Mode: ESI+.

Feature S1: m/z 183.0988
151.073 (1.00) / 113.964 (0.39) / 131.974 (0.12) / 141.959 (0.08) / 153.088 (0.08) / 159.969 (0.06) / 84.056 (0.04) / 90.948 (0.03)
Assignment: Best ion formula, uncertain: C6H11N6O+. This ion alone may not settle the call. Retention time: 83 s.

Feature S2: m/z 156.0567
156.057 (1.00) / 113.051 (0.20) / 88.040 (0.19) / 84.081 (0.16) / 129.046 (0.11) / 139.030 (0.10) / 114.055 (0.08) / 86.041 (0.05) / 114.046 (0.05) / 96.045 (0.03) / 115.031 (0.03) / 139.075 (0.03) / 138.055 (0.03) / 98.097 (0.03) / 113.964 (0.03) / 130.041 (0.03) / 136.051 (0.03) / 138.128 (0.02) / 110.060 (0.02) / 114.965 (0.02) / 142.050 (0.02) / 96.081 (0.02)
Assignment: Best ion formula, uncertain: C6H7FN3O+. Retention time: 85 s.

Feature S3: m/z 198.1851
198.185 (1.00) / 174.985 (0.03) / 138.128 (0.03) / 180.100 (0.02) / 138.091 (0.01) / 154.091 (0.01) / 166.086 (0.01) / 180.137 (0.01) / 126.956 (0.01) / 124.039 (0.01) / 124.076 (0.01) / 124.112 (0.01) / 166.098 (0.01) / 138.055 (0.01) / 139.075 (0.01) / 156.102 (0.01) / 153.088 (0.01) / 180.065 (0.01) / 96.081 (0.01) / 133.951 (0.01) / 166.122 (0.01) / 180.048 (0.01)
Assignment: Fragments with one fitting formula: 138.128 C9H16N+, 124.112 C8H14N+, 96.081 C6H10N+. Retention time: 92 s.

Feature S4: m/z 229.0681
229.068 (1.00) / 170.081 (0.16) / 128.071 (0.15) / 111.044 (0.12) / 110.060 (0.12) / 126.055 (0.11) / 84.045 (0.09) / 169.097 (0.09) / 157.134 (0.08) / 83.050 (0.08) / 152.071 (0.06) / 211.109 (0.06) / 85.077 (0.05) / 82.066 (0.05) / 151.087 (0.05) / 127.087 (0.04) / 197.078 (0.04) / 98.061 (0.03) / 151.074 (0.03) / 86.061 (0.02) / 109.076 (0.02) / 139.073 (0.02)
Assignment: Fragments with one fitting formula: 152.071 C8H10NO2+, 126.055 C6H8NO2+, 110.060 C6H8NO+, 109.076 C6H9N2+. Retention time: 94 s.

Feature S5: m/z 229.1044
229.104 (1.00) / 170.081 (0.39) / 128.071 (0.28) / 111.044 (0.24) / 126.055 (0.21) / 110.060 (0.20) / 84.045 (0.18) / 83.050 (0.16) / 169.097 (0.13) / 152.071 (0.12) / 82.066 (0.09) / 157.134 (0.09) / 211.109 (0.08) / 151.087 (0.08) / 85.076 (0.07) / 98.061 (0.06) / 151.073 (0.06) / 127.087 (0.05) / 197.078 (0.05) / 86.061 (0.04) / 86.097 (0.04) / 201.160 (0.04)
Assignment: Best ion formula, uncertain: C9H18NaO5+. This spectrum alone may not be enough to confirm it. Retention time: 97 s.

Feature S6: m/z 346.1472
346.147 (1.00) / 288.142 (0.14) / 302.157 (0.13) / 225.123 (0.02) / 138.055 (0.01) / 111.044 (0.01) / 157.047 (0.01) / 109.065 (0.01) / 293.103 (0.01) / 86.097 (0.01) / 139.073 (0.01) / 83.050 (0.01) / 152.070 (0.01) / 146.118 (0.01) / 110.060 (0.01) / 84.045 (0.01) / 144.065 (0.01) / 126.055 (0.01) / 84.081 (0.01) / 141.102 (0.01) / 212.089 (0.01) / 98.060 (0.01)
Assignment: Likely formula C13H25NO8 ([M+Na]+, ion C13H25NNaO8+). This ion alone may not settle the call. Retention time: 100 s.
Peak assignments: 346.147: C13H25NNaO8+ precursor; 302.157: C12H25NNaO6+; 288.142: C11H23NNaO6+; 157.047: C5H10NaO4+; 152.070: C8H10NO2+; 146.118: C7H16NO2+; 144.065: C6H10NO3+; 139.073: C6H12NaO2+; 138.055: C7H8NO2+; 126.055: C6H8NO2+; 111.044: C6H7O2+; 110.060: C6H8NO+; 109.065: C7H9O+; 86.097: C5H12N+; 84.081: C5H10N+; 84.045: C4H6NO+; 83.050: C5H7O+

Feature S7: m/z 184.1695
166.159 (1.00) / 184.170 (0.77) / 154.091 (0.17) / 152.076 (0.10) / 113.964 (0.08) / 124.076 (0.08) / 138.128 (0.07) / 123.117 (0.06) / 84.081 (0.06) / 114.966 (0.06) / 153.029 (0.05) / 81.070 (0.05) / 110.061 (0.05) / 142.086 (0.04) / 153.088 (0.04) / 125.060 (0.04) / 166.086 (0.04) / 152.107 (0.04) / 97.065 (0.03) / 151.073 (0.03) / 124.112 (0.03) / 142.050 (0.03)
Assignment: Likely formula C11H21NO ([M+H]+, ion C11H22NO+). Retention time: 101 s.
Peak assignments: 184.170: C11H22NO+ precursor; 166.159: C11H20N+; 138.128: C9H16N+; 123.117: C9H15+; 84.081: C5H10N+; 81.070: C6H9+

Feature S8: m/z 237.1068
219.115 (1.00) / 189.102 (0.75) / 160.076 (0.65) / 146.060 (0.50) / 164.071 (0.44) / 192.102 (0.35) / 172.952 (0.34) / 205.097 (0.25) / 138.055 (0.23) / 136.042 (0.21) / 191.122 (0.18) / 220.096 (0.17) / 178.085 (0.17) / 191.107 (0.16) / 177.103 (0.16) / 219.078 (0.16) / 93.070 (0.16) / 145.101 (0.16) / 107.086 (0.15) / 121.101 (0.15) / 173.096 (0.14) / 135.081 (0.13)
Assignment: Composition C7H14N6NaO2+; not identified further. This ion alone may not settle the call. Retention time: 103 s.

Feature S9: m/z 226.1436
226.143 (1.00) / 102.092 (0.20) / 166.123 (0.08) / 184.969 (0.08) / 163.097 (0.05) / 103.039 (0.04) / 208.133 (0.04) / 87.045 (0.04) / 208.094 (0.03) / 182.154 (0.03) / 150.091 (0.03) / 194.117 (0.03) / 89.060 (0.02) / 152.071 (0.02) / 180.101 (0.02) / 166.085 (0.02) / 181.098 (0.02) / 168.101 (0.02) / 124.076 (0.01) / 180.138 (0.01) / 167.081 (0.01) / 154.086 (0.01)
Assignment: Likely formula C12H19NO3 ([M+H]+, ion C12H20NO3+). Retention time: 104 s.
Peak assignments: 226.143: C12H20NO3+ precursor; 208.133: C12H18NO2+; 194.117: C11H16NO2+; 182.154: C11H20NO+; 180.138: C11H18NO+; 168.101: C9H14NO2+; 166.123: C10H16NO+; 154.086: C8H12NO2+; 152.071: C8H10NO2+; 150.091: C9H12NO+; 124.076: C7H10NO+; 103.039: C4H7O3+; 102.092: C5H12NO+; 87.045: C4H7O2+

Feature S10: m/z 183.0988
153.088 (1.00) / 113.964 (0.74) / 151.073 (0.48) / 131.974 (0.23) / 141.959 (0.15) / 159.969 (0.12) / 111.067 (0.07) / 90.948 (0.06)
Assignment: Best ion formula, uncertain: C6H11N6O+. This ion alone may not settle the call. Retention time: 107 s.
Peak assignments: 111.067: C4H7N4+

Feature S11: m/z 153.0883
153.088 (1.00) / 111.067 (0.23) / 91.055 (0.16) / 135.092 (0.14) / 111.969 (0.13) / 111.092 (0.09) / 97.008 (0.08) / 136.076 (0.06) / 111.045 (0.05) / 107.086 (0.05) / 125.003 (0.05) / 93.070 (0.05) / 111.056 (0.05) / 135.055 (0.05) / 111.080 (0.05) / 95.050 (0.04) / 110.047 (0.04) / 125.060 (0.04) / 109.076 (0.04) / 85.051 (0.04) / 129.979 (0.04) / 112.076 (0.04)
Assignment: Best ion formula, uncertain: C5H9N6+. Possibly formed in the source. Retention time: 107 s.

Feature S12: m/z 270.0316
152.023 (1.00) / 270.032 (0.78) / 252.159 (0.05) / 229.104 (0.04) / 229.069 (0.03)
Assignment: Likely Emtricitabine, Nc1nc(=O)n(C2CSC(CO)O2)cc1F (C8H10FN3O3S, [M+Na]+). Retention time: 107 s.
Peak assignments: 270.032: C8H10FN3NaO3S+ precursor; 152.023: C4H4FN3NaO+
Structure candidates for C8H10FN3O3S [M+Na]+, most likely first: Emtricitabine, Nc1nc(=O)n(C2CSC(CO)O2)cc1F 0.78; Nc1nc(=O)n(C2(CO)OCCS2)cc1F 0.06; other 0.16

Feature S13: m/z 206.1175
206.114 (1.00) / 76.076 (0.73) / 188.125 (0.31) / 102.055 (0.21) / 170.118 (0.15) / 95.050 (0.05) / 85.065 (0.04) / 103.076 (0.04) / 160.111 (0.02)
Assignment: Fragments with one fitting formula: 102.055 C4H8NO2+, 95.050 C6H7O+. Retention time: 110 s.

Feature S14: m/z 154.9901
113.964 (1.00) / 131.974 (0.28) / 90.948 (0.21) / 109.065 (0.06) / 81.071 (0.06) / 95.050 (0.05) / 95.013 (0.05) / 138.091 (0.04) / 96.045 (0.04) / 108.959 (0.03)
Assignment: Reads as iron adduct ion (FeC4H7N2O+). Retention time: 110 s.

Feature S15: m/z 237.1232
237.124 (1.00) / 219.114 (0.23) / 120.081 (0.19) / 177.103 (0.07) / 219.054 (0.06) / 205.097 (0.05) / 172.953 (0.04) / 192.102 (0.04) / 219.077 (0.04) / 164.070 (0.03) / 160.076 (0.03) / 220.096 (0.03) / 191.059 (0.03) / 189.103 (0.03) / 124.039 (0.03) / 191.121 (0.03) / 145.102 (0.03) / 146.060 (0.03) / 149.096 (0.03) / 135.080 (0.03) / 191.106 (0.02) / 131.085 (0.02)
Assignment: Composition C12H17N2O3+; not identified further. Retention time: 114 s.
Peak assignments: 237.124: C12H17N2O3+ precursor; 220.096: C12H14NO3+; 205.097: C11H13N2O2+; 192.102: C11H14NO2+; 191.059: C10H9NO3+•; 189.103: C11H13N2O+; 177.103: C10H13N2O+; 164.070: C9H10NO2+; 160.076: C10H10NO+; 149.096: C10H13O+; 146.060: C9H8NO+; 145.102: C11H13+; 135.080: C9H11O+; 131.085: C10H11+; 124.039: C6H6NO2+; 120.081: C8H10N+

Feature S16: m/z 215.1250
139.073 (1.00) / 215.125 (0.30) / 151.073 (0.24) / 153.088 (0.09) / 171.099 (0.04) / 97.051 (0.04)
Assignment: Tentatively 2-N,4-N-bis(methoxymethyl)-1,3,5-triazine-2,4,6-triamine, COCNc1nc(N)nc(NCOC)n1 or a related isomer (C7H14N6O2, [M+H]+). Retention time: 119 s.
Structure candidates for C7H14N6O2 [M+H]+, most likely first: 2-N,2-N-bis(methoxymethyl)-1,3,5-triazine-2,4,6-triamine, COCN(COC)c1nc(N)nc(N)n1 0.30; 2-N,4-N-bis(methoxymethyl)-1,3,5-triazine-2,4,6-triamine, COCNc1nc(N)nc(NCOC)n1 0.30; other 0.40

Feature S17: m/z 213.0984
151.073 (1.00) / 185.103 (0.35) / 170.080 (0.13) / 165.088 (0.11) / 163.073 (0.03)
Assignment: Composition C8H13N4O3+; not identified further. This scan alone may not settle the call. Retention time: 120 s.

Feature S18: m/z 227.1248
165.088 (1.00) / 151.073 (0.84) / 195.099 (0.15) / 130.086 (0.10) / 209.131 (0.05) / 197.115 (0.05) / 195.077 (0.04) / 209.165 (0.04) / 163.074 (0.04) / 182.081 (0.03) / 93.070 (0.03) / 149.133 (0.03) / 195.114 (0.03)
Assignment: Best ion formula, uncertain: C8H15N6O2+. This ion alone may not settle the call. Retention time: 122 s.
Peak assignments: 197.115: C7H13N6O+; 195.099: C7H11N6O+; 165.088: C6H9N6+

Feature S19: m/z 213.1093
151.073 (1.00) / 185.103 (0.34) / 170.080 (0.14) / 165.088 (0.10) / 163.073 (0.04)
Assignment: Unassigned. Retention time: 122 s.

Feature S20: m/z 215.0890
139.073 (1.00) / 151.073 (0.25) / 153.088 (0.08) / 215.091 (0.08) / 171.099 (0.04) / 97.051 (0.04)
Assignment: Likely formula C8H16O5 ([M+Na]+, ion C8H16NaO5+). This scan alone may not settle the call. Retention time: 122 s.
Peak assignments: 215.091: C8H16NaO5+ precursor; 171.099: C7H16NaO3+; 153.088: C7H14NaO2+; 151.073: C7H12NaO2+; 139.073: C6H12NaO2+

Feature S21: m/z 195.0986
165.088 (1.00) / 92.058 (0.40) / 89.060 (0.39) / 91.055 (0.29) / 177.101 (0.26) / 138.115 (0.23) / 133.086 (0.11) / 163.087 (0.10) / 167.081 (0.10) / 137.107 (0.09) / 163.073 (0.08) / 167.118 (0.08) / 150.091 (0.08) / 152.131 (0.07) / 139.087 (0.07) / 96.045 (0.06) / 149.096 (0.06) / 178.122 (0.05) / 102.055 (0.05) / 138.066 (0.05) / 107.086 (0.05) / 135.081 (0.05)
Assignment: Best ion formula, uncertain: C9H16NaO3+. This spectrum alone may not be enough to confirm it. Retention time: 123 s.
Peak assignments: 165.088: C8H14NaO2+; 163.073: C8H12NaO2+; 135.081: C9H11O+; 107.086: C8H11+; 91.055: C7H7+; 89.060: C4H9O2+

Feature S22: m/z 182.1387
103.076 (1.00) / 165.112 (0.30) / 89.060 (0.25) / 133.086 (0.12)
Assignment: Likely Triethylene glycol monomethyl ether, COCCOCCOCCO (C7H16O4, [M+NH4]+). Retention time: 124 s.
Peak assignments: 165.112: C7H17O4+; 103.076: C5H11O2+ (piece *CCOCCOC); 89.060: C4H9O2+
Structure candidates for C7H16O4 [M+NH4]+, most likely first: Triethylene glycol monomethyl ether, COCCOCCOCCO 0.80; other 0.20

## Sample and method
Source given for the study: environmental samples
Instrument: Q Exactive
Preparation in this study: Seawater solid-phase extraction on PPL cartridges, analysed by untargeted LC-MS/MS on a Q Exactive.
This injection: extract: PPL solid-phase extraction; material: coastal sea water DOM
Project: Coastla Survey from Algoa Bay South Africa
